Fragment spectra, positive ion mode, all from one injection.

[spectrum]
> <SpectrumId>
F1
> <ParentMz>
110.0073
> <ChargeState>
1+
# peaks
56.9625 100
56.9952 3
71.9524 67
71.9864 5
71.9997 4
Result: Likely inorganic or metal-containing ion. Estimated probability 0.80. Observed at 1.8 min.

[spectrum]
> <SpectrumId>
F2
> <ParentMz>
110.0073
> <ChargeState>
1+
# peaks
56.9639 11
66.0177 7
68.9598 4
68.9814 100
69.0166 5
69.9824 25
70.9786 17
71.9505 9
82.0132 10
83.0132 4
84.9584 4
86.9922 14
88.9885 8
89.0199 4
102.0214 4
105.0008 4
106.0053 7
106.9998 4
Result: Reads as magnesium adduct ion (MgC3H4NO2+). This scan alone may not settle the call. Estimated probability 0.69. Observed at 1.8 min.

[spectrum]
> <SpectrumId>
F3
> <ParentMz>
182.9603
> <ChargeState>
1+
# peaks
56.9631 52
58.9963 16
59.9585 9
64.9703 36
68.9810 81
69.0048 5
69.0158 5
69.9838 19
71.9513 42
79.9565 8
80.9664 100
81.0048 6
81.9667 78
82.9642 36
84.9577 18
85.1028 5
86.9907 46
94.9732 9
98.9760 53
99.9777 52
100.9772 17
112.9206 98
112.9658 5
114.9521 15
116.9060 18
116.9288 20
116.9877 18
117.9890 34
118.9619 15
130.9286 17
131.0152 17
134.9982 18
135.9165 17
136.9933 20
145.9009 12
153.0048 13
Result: Likely inorganic or metal-containing ion. This scan alone may not settle the call. Estimated probability 0.78. Observed at 1.7 min.

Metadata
Organism: Brachypodium distachyon
Mass spectrometer: 6520 Quadrupole Time-of-Flight LC/MS
Preparation in this study: Nutrient solution centrifuged, 1.6 mL dried and redissolved in 100 uL water; 20 uL injected on C18 (Hypersil Gold AQ) column, water/acetonitrile formic acid gradient, Agilent 6520 qTOF, positive mode, m/z 100-1500.
Material: plant growth solution
Strain: Bd21 and SBW25
Title: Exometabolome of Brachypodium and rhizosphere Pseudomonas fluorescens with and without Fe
